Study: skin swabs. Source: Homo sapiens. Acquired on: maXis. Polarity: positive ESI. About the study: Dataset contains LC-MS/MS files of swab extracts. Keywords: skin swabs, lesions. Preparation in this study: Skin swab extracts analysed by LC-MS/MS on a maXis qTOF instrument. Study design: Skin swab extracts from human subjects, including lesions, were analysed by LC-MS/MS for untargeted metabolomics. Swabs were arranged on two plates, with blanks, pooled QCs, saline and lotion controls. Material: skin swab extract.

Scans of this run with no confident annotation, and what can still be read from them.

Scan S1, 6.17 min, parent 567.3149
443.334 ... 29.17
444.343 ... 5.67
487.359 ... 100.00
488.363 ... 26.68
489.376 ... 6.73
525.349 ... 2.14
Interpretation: Likely CCCCCCCCCCCCCOCCOCCOCCOCCOCCOCCOS(=O)(=O)O or a close isomer (C25H52O10S, [M+Na]+). Confidence 0.71.
Peaks: 487.359: C25H52NaO7+ loss of SO3 | 443.334: C23H48NaO6+
Ranked candidates for C25H52O10S [M+Na]+: CCCCCCCCCCCCCOCCOCCOCCOCCOCCOCCOS(=O)(=O)O: 71% | not listed: 29%

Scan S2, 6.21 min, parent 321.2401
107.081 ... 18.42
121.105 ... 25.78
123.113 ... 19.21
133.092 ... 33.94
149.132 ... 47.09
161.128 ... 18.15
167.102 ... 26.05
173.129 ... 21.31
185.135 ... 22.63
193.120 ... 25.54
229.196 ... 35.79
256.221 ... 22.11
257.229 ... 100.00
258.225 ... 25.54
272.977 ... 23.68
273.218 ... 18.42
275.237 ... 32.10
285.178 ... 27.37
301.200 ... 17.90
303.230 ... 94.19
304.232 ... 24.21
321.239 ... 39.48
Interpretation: Ion formula probably C20H33O3+.

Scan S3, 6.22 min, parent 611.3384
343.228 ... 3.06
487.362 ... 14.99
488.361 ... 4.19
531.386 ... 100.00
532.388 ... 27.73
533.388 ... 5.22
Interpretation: [M+Na]+ of C27H56O11S; a weak lead is CCCCCCCCCCCCCOCCOCCOCCOCCOCCOCCOCCOS(=O)(=O)O or something close to it. Likely class: Organic sulfuric acids and derivatives. A better scan would help confirm this. Confidence 0.55.
Peaks: 531.386: C27H56NaO8+ loss of SO3 | 487.362: C25H52NaO7+
Ranked candidates for C27H56O11S [M+Na]+: CCCCCCCCCCCCCOCCOCCOCCOCCOCCOCCOCCOS(=O)(=O)O: 55% | not listed: 45%

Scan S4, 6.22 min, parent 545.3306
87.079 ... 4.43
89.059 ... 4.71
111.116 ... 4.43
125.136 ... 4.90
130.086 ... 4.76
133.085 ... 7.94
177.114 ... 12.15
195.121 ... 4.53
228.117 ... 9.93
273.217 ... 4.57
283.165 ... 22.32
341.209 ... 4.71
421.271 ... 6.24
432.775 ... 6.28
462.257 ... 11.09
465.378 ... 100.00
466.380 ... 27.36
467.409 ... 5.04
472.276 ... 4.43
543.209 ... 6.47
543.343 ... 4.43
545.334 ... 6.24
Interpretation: [M+H]+ of C25H52O10S; a weak lead is CCCCCCCCCCCCCOCCOCCOCCOCCOCCOCCOS(=O)(=O)O or something close to it. Likely class: Organic sulfuric acids and derivatives. A better scan would help confirm this. Confidence 0.55.
Peaks: 545.334: C25H53O10S+ precursor | 465.378: C25H53O7+ loss of SO3 | 133.085: C6H13O3+ | 111.116: C8H15+ | 89.059: C4H9O2+ | 87.079: C5H11O+
Ranked candidates for C25H52O10S [M+H]+: CCCCCCCCCCCCCOCCOCCOCCOCCOCCOCCOS(=O)(=O)O: 55% | not listed: 45%

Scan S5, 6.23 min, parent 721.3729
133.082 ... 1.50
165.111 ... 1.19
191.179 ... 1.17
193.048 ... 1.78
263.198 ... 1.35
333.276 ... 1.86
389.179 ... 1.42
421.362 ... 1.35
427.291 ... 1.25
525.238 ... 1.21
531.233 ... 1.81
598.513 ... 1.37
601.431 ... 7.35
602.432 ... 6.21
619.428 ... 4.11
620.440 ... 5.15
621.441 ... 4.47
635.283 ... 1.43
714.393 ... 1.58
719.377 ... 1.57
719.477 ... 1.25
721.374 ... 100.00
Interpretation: No formula scored well. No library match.

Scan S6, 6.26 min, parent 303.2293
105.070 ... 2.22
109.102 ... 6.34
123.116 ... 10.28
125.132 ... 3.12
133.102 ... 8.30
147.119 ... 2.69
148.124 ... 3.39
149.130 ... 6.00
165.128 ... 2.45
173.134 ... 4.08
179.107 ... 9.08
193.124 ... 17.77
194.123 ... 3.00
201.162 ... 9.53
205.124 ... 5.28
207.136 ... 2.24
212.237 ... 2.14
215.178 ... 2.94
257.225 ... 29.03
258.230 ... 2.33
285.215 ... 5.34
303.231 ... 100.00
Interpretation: Ion formula probably C20H31O2+. Confidence 0.80.
Peaks: 303.231: C20H31O2+ precursor | 257.225: C19H29+ loss of CH2O2 | 215.178: C16H23+ loss of C4H8O2 | 207.136: C13H19O2+ loss of C7H12 | 205.124: C13H17O2+ loss of C7H14 | 201.162: C15H21+ | 193.124: C12H17O2+ | 179.107: C11H15O2+ | 173.134: C13H17+ | 165.128: C11H17O+ | 133.102: C10H13+ | 125.132: C9H17+ | 123.116: C9H15+ | 109.102: C8H13+ | 105.070: C8H9+

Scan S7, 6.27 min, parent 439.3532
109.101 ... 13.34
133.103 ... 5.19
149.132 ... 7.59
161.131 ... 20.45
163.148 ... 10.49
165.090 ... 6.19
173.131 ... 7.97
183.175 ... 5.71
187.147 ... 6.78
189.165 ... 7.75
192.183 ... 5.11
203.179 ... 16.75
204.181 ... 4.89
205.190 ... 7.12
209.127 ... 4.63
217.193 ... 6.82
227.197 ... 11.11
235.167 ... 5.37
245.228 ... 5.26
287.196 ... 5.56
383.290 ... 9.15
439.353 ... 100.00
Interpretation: Ion formula probably C30H47O2+. Confidence 0.70.
Peaks: 439.353: C30H47O2+ precursor | 383.290: C26H39O2+ loss of C4H8 | 245.228: C18H29+ | 235.167: C15H23O2+ | 217.193: C16H25+ | 203.179: C15H23+ | 189.165: C14H21+ | 187.147: C14H19+ | 183.175: C12H23O+ | 173.131: C13H17+ | 165.090: C10H13O2+ | 163.148: C12H19+ | 161.131: C12H17+ | 149.132: C11H17+ | 133.103: C10H13+ | 109.101: C8H13+

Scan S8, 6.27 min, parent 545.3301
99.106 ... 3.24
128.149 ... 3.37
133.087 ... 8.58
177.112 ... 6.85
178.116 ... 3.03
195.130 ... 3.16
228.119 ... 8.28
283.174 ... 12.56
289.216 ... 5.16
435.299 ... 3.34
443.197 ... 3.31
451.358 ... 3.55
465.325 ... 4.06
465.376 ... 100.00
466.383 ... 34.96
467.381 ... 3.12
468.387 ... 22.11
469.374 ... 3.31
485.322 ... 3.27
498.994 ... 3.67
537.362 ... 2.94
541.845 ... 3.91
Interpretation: [M+H]+ of C25H52O10S; a weak lead is CCCCCCCCCCCCCOCCOCCOCCOCCOCCOCCOS(=O)(=O)O or something close to it. Likely class: Organic sulfuric acids and derivatives. A better scan would help confirm this. Confidence 0.53.
Peaks: 465.376: C25H53O7+ loss of SO3 | 465.325: C24H49O6S+ loss of CH4O4 | 177.112: C8H17O4+ | 133.087: C6H13O3+
Ranked candidates for C25H52O10S [M+H]+: CCCCCCCCCCCCCOCCOCCOCCOCCOCCOCCOS(=O)(=O)O: 53% | not listed: 47%

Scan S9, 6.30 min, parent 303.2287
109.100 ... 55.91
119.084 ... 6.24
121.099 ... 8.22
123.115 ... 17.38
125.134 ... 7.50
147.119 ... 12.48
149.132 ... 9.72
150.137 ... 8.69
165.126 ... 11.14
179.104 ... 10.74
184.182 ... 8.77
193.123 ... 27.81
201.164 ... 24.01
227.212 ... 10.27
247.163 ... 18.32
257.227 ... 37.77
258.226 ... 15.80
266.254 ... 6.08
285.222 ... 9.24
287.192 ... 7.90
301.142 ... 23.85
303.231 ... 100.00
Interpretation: Ion formula probably C20H31O2+. Confidence 0.87.
Peaks: 303.231: C20H31O2+ precursor | 285.222: C20H29O+ loss of H2O | 257.227: C19H29+ loss of CH2O2 | 201.164: C15H21+ | 193.123: C12H17O2+ | 165.126: C11H17O+ | 149.132: C11H17+ | 123.115: C9H15+ | 121.099: C9H13+ | 119.084: C9H11+ | 109.100: C8H13+

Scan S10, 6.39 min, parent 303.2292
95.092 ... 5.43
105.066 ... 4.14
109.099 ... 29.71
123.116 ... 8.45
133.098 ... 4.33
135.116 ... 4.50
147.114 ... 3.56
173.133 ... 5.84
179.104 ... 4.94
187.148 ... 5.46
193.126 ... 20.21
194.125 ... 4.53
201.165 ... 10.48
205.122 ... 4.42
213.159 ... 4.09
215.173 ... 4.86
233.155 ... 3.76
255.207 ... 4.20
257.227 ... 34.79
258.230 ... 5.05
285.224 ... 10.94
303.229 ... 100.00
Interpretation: Ion formula probably C20H31O2+. Confidence 0.80.
Peaks: 303.229: C20H31O2+ precursor | 285.224: C20H29O+ loss of H2O | 257.227: C19H29+ loss of CH2O2 | 255.207: C19H27+ loss of CH4O2 | 233.155: C15H21O2+ loss of C5H10 | 205.122: C13H17O2+ loss of C7H14 | 201.165: C15H21+ | 187.148: C14H19+ | 173.133: C13H17+ | 135.116: C10H15+ | 123.116: C9H15+ | 109.099: C8H13+

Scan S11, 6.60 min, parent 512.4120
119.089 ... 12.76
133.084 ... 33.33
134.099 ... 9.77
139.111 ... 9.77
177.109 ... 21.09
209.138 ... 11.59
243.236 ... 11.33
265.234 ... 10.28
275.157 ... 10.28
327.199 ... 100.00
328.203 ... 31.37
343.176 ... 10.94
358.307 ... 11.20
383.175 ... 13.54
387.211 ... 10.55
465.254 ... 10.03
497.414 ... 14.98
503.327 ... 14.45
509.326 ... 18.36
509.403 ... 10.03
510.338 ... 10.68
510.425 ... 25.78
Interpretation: Ion formula probably C26H58NO8+. A better scan would help confirm this.

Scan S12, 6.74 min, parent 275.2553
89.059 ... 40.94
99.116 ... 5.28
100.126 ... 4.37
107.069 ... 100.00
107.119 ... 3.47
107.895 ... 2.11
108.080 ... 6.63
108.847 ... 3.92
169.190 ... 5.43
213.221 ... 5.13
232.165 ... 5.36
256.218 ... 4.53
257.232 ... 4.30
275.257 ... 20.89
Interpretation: Likely 2-(2-dodecoxyethoxy)ethanol, CCCCCCCCCCCCOCCOCCO or a close isomer (C16H34O3, [M+H]+). Confidence 0.78.
Peaks: 275.257: C16H35O3+ precursor | 213.221: C14H29O+ loss of C2H6O2 | 107.069: C4H11O3+ | 99.116: C7H15+
Ranked candidates for C16H34O3 [M+H]+: 2-(2-dodecoxyethoxy)ethanol, CCCCCCCCCCCCOCCOCCO: 78% | not listed: 22%

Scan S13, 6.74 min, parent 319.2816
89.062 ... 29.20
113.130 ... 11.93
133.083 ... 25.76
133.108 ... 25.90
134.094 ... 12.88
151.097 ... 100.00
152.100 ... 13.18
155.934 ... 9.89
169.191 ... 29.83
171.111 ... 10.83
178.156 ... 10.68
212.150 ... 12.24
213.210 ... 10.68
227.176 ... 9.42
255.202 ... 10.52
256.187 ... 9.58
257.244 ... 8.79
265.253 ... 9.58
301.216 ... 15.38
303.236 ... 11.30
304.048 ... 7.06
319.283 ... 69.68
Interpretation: The ion is C18H39O4+. A better scan would help confirm this.

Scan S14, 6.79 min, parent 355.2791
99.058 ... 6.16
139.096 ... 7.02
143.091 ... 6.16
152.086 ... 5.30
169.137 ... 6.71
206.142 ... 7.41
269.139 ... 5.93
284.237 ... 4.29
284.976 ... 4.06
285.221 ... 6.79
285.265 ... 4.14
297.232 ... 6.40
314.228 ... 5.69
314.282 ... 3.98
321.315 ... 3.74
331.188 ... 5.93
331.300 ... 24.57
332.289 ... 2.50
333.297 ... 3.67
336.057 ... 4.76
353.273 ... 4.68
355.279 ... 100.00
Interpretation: Ion formula probably C19H40NaO4+. This ion alone may not settle the call.

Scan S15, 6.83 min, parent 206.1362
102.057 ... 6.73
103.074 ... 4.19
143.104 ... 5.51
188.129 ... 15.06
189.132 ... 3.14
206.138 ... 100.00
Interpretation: [M+H]+ of C9H19NO4; best candidate, uncertain: Dexpanthenol, CC(C)(CO)C(O)C(=O)NCCCO. Confidence 0.67.
Peaks: 206.138: C9H20NO4+ precursor | 188.129: C9H18NO3+ loss of H2O | 103.074: C5H11O2+
Ranked candidates for C9H19NO4 [M+H]+: Dexpanthenol, CC(C)(CO)C(O)C(=O)NCCCO: 67% | not listed: 33%

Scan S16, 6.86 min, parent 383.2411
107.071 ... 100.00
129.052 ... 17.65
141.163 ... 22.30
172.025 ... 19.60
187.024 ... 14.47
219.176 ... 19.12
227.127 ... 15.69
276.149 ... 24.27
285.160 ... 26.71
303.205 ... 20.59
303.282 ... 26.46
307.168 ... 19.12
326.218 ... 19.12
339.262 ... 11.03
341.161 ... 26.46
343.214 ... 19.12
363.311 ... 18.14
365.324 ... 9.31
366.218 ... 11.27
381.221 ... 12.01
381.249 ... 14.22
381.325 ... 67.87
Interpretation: Ion formula probably C18H39O6S+. A better scan would help confirm this. Some main peaks are unassigned, so the spectrum may be mixed.

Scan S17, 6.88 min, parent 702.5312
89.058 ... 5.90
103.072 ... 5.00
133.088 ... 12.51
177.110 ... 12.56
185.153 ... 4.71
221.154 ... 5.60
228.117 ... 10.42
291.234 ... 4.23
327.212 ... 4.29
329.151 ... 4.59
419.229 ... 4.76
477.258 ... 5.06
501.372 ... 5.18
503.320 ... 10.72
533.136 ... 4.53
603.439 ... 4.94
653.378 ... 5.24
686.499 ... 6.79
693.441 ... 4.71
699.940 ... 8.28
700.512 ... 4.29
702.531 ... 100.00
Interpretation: Ion formula probably C35H76NO12+. A better scan would help confirm this.

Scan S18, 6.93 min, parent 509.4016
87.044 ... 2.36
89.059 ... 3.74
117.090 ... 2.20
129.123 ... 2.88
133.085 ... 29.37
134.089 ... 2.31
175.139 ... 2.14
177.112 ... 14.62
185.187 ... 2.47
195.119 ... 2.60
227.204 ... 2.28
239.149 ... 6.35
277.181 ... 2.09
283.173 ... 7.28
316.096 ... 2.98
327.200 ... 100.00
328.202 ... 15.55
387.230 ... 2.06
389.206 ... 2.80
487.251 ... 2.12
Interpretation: Likely formula C27H56O8 ([M+H]+, ion C27H57O8+). Confidence 0.83.
Peaks: 327.200: C14H31O8+ | 283.173: C12H27O7+ | 239.149: C10H23O6+
Ranked candidates for C27H56O8 [M+H]+: CCCCC(CCCC)(CCCC)OCCOCCOCCOCCOCCOCCOCCO: 10% | CCCCCCCCCCCC(C)OCCOCCOCCOCCOCCOCCOCCO (in silico): 8% | CCCCCCCC(CCCCC)OCCOCCOCCOCCOCCOCCOCCO: 6% | not listed: 76%

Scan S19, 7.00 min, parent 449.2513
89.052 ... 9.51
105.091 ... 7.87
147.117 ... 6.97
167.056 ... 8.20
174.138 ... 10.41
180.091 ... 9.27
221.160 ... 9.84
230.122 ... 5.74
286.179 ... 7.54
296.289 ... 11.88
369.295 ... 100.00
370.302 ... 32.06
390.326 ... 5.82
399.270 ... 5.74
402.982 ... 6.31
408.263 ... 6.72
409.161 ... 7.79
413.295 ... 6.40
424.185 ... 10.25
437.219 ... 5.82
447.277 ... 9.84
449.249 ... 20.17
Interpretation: Likely 2-[2-(2-tetradecoxyethoxy)ethoxy]ethyl hydrogen sulfate, CCCCCCCCCCCCCCOCCOCCOCCOS(=O)(=O)O or a close isomer (C20H42O7S, [M+Na]+). Likely class: Organic sulfuric acids and derivatives. A better scan would help confirm this. Confidence 0.74.
Peaks: 449.249: C20H42NaO7S+ precursor | 399.270: C20H40NaO6+ loss of H2OS | 369.295: C20H42NaO4+ loss of SO3 | 167.056: C5H11O6+ | 147.117: C11H15+ | 105.091: C5H13O2+
Ranked candidates for C20H42O7S [M+Na]+: 2-[2-(2-tetradecoxyethoxy)ethoxy]ethyl hydrogen sulfate, CCCCCCCCCCCCCCOCCOCCOCCOS(=O)(=O)O: 74% | not listed: 26%

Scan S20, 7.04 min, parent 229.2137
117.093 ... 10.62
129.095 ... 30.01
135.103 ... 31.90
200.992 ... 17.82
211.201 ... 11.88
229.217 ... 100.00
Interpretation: Ion formula probably C14H29O2+. A better scan would help confirm this.

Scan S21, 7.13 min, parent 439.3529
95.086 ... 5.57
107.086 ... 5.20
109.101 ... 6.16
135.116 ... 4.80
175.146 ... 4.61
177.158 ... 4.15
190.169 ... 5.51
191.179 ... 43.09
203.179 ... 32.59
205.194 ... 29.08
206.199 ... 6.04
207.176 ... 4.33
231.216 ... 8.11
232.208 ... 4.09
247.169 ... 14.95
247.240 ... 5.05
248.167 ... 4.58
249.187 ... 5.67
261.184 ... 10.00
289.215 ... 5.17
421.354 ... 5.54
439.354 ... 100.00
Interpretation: Likely Oleanolic acid, CC1(C)CCC2(C(=O)O)CCC3(C)C(=CCC4C5(C)CCC(O)C(C)(C)C5CCC43C)C2C1 or a close isomer (C30H48O3, [M+H-H2O]+). A better scan would help confirm this. Confidence 0.74.
Peaks: 439.354: C30H47O2+ precursor | 289.215: C19H29O2+ | 261.184: C17H25O2+ | 249.187: C16H25O2+ | 247.240: C18H31+ | 247.169: C16H23O2+ | 207.176: C14H23O+ | 205.194: C15H25+ | 203.179: C15H23+ | 191.179: C14H23+ | 135.116: C10H15+ | 109.101: C8H13+ | 107.086: C8H11+ | 95.086: C7H11+
Ranked candidates for C30H48O3 [M+H-H2O]+: Oleanolic acid, CC1(C)CCC2(C(=O)O)CCC3(C)C(=CCC4C5(C)CCC(O)C(C)(C)C5CCC43C)C2C1: 40% | Ursolic acid, CC1CCC2(C(=O)O)CCC3(C)C(=CCC4C5(C)CCC(O)C(C)(C)C5CCC43C)C2C1C: 12% | Ursolic acid (Malol), CC1CC(C(=O)O)C2CCC3(C)C(=CCC4C5(C)CCC(O)C(C)(C)C5CCC43C)C2C1C: 8% | Maprounic acid b805169k075, CC1CCC2(C)CCC3(C)C(=CCC4C5(C)CCC(O)C(C)(C)C5CCC43C)C2C1C(=O)O: 5% | Dulcioic acid, CC1C(C(=O)O)CCC2(C)CCC3(C)C(=CCC4C5(C)CCC(O)C(C)(C)C5CCC43C)C12: 5% | not listed: 30%

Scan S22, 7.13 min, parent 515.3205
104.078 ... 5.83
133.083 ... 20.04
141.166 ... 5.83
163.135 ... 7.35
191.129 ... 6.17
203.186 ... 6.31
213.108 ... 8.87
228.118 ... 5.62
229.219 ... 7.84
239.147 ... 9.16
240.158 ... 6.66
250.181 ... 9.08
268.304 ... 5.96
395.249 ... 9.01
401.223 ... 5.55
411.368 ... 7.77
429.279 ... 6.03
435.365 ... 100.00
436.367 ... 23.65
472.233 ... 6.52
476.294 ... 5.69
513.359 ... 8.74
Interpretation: Likely formula C24H50O9S ([M+H]+, ion C24H51O9S+). Likely class: Organic sulfuric acids and derivatives. A better scan would help confirm this. Confidence 0.83.
Peaks: 435.365: C24H51O6+ loss of SO3 | 401.223: C17H37O8S+ | 395.249: C19H39O6S+ | 191.129: C9H19O4+
Ranked candidates for C24H50O9S [M+H]+: CCCCCCCCCCCCCCOCCOCCOCCOCCOCCOS(=O)(=O)O: 49% | not listed: 51%
